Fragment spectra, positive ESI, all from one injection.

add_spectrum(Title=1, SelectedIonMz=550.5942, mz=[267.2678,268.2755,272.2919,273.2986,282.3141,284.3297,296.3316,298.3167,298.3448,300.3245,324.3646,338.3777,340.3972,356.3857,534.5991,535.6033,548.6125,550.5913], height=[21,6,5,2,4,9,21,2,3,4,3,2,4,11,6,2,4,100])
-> Ion formula probably C37H76NO+. A better scan would help confirm this. Estimated probability 0.67. RT 11.3 min.
Peaks: 267.2678 = C18H35O+; 296.3316 = C20H42N+; 324.3646 = C22H46N+; 338.3777 = C23H48N+; 340.3972 = C23H50N+; 550.5913 = C37H76NO+ precursor

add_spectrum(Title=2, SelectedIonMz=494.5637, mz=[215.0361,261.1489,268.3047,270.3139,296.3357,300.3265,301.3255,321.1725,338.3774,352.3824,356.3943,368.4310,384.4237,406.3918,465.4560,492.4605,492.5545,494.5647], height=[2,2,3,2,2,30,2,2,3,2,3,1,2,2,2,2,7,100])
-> Ion formula probably C34H72N+. RT 11.1 min.

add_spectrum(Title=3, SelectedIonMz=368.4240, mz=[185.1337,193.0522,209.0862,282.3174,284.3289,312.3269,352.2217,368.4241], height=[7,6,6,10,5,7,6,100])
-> Ion formula probably C25H54N+. RT 10.8 min.

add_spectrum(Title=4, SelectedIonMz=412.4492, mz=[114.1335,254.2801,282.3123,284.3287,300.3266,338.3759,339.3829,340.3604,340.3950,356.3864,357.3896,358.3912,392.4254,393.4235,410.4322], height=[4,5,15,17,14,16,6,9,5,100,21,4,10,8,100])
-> Ion formula probably C27H58NO+. A better scan would help confirm this. RT 10.7 min.

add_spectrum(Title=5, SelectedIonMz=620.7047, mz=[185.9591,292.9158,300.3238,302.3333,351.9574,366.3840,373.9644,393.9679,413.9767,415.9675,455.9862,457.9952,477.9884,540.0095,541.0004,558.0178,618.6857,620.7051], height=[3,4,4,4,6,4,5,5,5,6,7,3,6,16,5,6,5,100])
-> Likely inorganic or metal-containing ion. A better scan would help confirm this. Estimated probability 0.78. RT 11.3 min.

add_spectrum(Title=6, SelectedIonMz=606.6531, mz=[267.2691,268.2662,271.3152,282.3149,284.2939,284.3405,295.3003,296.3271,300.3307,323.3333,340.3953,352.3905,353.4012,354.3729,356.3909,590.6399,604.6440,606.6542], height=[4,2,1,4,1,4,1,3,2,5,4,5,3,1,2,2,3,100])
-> Likely siloxane background ion. A better scan would help confirm this. Estimated probability 0.90. RT 10.4 min.

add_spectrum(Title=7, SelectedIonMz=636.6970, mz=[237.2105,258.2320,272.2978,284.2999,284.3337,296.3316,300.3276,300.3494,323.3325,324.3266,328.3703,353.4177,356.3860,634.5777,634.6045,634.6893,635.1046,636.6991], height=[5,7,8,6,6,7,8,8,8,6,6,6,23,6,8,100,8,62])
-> Tentative formulas, best first: C43H90NO+, score 0.31. RT 11.8 min.

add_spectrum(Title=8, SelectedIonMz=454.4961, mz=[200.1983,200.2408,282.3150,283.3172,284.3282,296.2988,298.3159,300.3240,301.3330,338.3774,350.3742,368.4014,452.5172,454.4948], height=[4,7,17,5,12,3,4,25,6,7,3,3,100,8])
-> Ion formula probably C30H64NO+. A better scan would help confirm this. Much of the strong signal is not assigned to this ion. RT 10.6 min.

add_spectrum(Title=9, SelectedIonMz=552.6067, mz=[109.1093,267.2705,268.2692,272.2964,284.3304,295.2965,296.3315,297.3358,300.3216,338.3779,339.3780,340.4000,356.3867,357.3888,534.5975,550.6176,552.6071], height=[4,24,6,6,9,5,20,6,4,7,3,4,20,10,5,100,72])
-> Ion formula probably C37H78NO+. A better scan would help confirm this. RT 11.6 min.

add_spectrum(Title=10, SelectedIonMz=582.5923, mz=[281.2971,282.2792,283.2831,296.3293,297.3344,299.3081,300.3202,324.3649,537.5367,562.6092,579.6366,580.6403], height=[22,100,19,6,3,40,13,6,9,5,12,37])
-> Tentatively N-[2-(hexadecanoylamino)ethyl]octadecanamide, CCCCCCCCCCCCCCCCCC(=O)NCCNC(=O)CCCCCCCCCCCCCCC or a related isomer (C36H72N2O2, [M+NH4]+). A better scan would help confirm this. Estimated probability 0.67. RT 10.4 min.
Peaks: 281.2971 = C18H37N2+; 282.2792 = C18H36NO+; 299.3081 = C18H39N2O+; 324.3649 = C22H46N+; 537.5367 = C34H69N2O2+ (C2H7N lost)
Chance of each structure for C36H72N2O2 [M+NH4]+: 0.67 N-[2-(hexadecanoylamino)ethyl]octadecanamide, CCCCCCCCCCCCCCCCCC(=O)NCCNC(=O)CCCCCCCCCCCCCCC; 0.33 not listed

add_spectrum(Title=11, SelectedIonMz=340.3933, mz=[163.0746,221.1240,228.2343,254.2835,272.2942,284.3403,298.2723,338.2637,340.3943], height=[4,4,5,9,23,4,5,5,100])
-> Ion formula probably C23H50N+. RT 10.7 min.

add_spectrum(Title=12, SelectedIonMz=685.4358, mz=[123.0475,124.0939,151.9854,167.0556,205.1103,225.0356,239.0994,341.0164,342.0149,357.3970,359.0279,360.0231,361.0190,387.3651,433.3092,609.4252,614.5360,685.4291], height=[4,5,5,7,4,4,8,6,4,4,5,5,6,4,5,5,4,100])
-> Likely siloxane background ion. A better scan would help confirm this. Estimated probability 0.93. RT 10.7 min.

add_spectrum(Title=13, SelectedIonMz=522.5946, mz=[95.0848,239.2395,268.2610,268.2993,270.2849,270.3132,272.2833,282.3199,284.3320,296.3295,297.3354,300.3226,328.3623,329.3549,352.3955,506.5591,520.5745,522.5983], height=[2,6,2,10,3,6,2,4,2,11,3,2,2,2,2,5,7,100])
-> Ion formula probably C36H76N+. RT 11.7 min.

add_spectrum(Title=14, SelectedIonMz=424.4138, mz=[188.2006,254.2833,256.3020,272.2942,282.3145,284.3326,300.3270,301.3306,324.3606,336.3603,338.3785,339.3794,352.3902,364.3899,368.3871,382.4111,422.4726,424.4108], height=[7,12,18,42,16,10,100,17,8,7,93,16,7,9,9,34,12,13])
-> Ion formula probably C27H54NO2+. Estimated probability 0.80. RT 10.9 min.
Peaks: 188.2006 = C11H26NO+; 256.3020 = C17H38N+; 272.2942 = C17H38NO+; 284.3326 = C19H42N+; 300.3270 = C19H42NO+; 338.3785 = C23H48N+ (C4H6O2 lost)

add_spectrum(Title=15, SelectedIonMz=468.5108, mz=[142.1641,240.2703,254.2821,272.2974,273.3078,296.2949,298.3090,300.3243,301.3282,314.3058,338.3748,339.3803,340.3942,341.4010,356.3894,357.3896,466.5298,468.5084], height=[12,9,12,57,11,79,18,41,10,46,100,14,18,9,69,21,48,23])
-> The ion is C31H66NO+. A better scan would help confirm this. RT 11.0 min.

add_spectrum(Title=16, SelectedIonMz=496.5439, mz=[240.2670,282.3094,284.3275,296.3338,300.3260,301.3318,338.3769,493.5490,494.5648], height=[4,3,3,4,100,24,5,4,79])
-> Ion formula probably C33H70NO+. A better scan would help confirm this. RT 11.3 min.

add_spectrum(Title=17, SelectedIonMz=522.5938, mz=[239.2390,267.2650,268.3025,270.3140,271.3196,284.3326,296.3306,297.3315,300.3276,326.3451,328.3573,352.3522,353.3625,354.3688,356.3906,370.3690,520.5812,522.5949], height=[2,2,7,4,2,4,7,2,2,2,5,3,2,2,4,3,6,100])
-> Tentative formulas, best first: C36H76N+, score 0.18. RT 10.6 min.

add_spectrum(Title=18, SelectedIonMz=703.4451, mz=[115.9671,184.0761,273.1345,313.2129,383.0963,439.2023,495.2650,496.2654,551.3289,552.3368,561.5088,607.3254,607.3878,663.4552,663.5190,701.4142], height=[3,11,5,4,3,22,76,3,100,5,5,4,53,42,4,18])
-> Ion formula probably C42H65NaO5P+. Estimated probability 0.87. RT 10.3 min.
Peaks: 561.5088 = C40H65O+; 607.3878 = C36H57NaO4P+ (C6H8O lost)

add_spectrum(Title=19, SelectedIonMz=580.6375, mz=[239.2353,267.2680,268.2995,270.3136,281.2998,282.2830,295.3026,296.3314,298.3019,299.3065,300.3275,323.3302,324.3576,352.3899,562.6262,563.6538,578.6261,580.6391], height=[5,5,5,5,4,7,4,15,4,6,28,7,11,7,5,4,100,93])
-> The ion is C39H82NO+. RT 10.6 min.

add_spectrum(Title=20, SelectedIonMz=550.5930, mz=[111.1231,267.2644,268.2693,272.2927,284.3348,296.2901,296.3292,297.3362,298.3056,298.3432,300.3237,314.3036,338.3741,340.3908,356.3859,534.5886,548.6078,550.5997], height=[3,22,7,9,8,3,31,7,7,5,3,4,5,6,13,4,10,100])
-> Ion formula probably C37H76NO+. A better scan would help confirm this. RT 11.9 min.

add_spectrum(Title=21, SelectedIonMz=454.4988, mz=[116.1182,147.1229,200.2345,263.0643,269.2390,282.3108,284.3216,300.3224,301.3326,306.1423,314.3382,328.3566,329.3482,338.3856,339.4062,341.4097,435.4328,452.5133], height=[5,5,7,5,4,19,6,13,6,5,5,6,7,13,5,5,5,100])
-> Ion formula probably C30H64NO+. A better scan would help confirm this. Much of the strong signal is not assigned to this ion. RT 11.8 min.

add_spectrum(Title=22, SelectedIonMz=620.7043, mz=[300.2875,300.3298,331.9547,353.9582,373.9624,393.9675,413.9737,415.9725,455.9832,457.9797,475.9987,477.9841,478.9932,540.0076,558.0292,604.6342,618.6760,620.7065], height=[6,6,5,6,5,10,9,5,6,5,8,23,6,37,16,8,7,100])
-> Likely inorganic or metal-containing ion. A better scan would help confirm this. Estimated probability 0.74. RT 10.6 min.

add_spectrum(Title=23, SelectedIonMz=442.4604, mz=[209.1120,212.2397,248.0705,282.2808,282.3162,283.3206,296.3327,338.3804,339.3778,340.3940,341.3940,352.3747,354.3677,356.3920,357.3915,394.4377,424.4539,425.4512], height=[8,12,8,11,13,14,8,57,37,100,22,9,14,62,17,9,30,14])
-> Mass differences fit H2O to 424.4539. Tentative formulas, best first: C28H60NO2+, score 0.58. The first would be C28H59NO2 as [M+H]+. Assuming C28H60NO2+: fragments: 424.4539 C28H58NO+, 356.3920 C23H50NO+, 340.3940 C23H50N+, 338.3804 C23H48N+, 296.3327 C20H42N+, 282.3162 C19H40N+, 212.2397 C14H30N+. RT 11.0 min.

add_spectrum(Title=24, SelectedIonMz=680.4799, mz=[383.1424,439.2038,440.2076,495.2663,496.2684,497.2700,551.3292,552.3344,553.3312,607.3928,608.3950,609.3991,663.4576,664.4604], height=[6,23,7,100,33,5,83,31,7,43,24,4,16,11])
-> [M+NH4]+ of C42H63O4P, probably Tris(2,4-di-tert-butylphenyl)phosphate, CC(C)(C)c1ccc(OP(=O)(Oc2ccc(C(C)(C)C)cc2C(C)(C)C)Oc2ccc(C(C)(C)C)cc2C(C)(C)C)c(C(C)(C)C)c1. Estimated probability 0.80. RT 10.3 min.
Peaks: 383.1424 = C22H24O4P+; 439.2038 = C26H32O4P+; 495.2663 = C30H40O4P+; 551.3292 = C34H48O4P+; 607.3928 = C38H56O4P+ (C4H11N lost); 663.4576 = C42H64O4P+ (NH3 lost); 664.4604 = C42H65O4P+•
Chance of each structure for C42H63O4P [M+NH4]+: 0.80 Tris(2,4-di-tert-butylphenyl)phosphate, CC(C)(C)c1ccc(OP(=O)(Oc2ccc(C(C)(C)C)cc2C(C)(C)C)Oc2ccc(C(C)(C)C)cc2C(C)(C)C)c(C(C)(C)C)c1; 0.20 not listed

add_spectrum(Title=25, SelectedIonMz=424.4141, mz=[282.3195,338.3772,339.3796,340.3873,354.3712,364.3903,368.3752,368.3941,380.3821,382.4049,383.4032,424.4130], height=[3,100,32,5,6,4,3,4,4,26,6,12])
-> Ion formula probably C27H54NO2+. A better scan would help confirm this. RT 10.4 min.

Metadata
Sample origin: Trachymyrmex septentrionalis
Acquired on: impact
Preparation in this study: DCM:MeOH 2:1 extraction; UltiMate 3000 UPLC, Kinetex 1.7 um C18 column (50x2.1 mm), Maxis Q-TOF (Bruker) ESI positive MS/MS.
Material: ant
Treatment: Trichoderma sp. JKS1921
Extract: dichloromethane-methanol 2:1
Study: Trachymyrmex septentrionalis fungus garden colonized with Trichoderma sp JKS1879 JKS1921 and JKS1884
Tags: Fungus garden, Trichoderma
